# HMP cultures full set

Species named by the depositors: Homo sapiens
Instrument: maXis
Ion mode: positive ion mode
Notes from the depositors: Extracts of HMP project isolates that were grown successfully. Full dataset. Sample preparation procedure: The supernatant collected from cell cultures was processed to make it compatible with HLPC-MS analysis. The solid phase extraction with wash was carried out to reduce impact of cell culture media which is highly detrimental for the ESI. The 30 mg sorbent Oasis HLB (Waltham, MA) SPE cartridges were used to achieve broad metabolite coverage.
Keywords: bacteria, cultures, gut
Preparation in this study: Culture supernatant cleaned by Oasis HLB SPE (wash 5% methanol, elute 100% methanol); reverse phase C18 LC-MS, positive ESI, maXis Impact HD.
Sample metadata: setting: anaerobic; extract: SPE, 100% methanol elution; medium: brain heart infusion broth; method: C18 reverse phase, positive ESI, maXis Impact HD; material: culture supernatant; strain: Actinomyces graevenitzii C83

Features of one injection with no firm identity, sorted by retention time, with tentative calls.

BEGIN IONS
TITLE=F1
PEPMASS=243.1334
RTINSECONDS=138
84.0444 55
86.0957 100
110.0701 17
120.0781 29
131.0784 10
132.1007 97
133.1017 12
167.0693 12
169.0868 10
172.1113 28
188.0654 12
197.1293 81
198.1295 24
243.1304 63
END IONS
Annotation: Tentative formulas, best first: C11H19N2O4+ (61% of fragment height). The first would be C11H18N2O4 as [M+H]+. Assuming C11H19N2O4+: peaks explained: 132.1007 C6H14NO2+, 86.0957 C5H12N+. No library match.

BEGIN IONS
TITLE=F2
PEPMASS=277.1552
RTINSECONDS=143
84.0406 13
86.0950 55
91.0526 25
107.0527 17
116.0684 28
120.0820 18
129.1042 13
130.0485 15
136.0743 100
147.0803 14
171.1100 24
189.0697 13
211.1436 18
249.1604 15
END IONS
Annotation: Precursor loses CO to 249.1604. Fragment formulas: 136.0743 C8H10NO+, 86.0950 C5H12N+. C15H21N2O3+; most likely C15H20N2O3 as [M+H]+. No structure assigned. Class: Carboxylic acids and derivatives. (p = 0.81).
Possible structures (probability): Cyclo(Tyr-Leu), CC(C)CC1NC(=O)C(Cc2ccc(O)cc2)NC1=O as [M+H]+ (0.15); CCC(C)C1NC(=O)C(Cc2ccc(O)cc2)NC1=O as [M+H]+ (0.08); H-Leu-Tyr-OH, CC(C)CC(N)C(=O)NC(Cc1ccc(O)cc1)C(=O)O as [M+H-H2O]+ (0.06); H-Tyr-Leu-OH, CC(C)CC(NC(=O)C(N)Cc1ccc(O)cc1)C(=O)O as [M+H-H2O]+ (0.05); something else (0.66)

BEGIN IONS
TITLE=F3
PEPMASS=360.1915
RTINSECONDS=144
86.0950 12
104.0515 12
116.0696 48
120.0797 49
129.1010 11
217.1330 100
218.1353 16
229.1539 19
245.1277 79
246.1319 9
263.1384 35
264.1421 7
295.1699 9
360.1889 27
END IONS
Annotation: Fragment formulas: 263.1384 C14H19N2O3+, 245.1277 C14H17N2O2+, 229.1539 C11H21N2O3+, 217.1330 C13H17N2O+, 120.0797 C8H10N+, 116.0696 C5H10NO2+. Likely Pro-Phe-Pro, O=C(NC(Cc1ccccc1)C(=O)N1CCCC1C(=O)O)C1CCCN1 or a close isomer (C19H25N3O4, [M+H]+). Class: Polypeptides. (p = 0.72).
Possible structures for C19H25N3O4 [M+H]+ (probability): Pro-Phe-Pro, O=C(NC(Cc1ccccc1)C(=O)N1CCCC1C(=O)O)C1CCCN1 (0.72); Phe-Pro-Pro, NC(Cc1ccccc1)C(=O)N1CCCC1C(=O)N1CCCC1C(=O)O (0.08); something else (0.20)

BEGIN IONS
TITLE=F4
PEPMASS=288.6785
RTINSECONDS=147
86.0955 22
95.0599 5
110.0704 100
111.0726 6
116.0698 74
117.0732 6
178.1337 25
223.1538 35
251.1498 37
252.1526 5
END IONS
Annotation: Low-mass fragments fit 86.0955 C5H12N+. Commonly read as 86.0955 (leucine or isoleucine immonium), though other structures fit. No confident formula. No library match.

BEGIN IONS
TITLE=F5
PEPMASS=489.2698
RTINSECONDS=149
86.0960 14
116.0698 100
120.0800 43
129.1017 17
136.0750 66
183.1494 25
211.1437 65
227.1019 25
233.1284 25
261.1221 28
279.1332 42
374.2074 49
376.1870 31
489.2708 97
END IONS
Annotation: Tentatively CC(C)CC(N)C(=O)N1CCCC1C(=O)NC(Cc1ccc(O)cc1)C(=O)N1CCCC1C(=O)O or a related isomer (C25H36N4O6, [M+H]+). Class: Polypeptides. (p = 0.52).
Possible structures for C25H36N4O6 [M+H]+ (probability): CC(C)CC(N)C(=O)N1CCCC1C(=O)NC(Cc1ccc(O)cc1)C(=O)N1CCCC1C(=O)O (0.21); CCC(C)C(N)C(=O)N1CCCC1C(=O)NC(Cc1ccc(O)cc1)C(=O)N1CCCC1C(=O)O (in silico) (0.04); something else (0.75)

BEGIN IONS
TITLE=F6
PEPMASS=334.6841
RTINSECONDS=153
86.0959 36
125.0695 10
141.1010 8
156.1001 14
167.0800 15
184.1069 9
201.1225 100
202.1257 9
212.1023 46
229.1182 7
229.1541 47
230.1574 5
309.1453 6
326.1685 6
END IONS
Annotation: Low-mass fragments fit 86.0959 C5H12N+. Commonly read as 86.0959 (leucine or isoleucine immonium), though other structures fit. No confident formula. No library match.

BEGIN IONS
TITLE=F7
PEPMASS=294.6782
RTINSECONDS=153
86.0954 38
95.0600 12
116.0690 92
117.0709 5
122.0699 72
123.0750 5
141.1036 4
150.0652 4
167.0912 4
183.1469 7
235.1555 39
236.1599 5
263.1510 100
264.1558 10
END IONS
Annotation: Low-mass fragments fit 86.0954 C5H12N+. No confident formula. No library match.

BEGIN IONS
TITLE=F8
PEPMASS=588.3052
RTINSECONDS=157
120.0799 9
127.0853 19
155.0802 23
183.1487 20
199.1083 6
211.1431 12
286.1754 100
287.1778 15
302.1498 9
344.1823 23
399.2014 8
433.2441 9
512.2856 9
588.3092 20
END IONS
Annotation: Tentative composition C29H42N5O8+. A better scan would help confirm this. (p = 0.67)
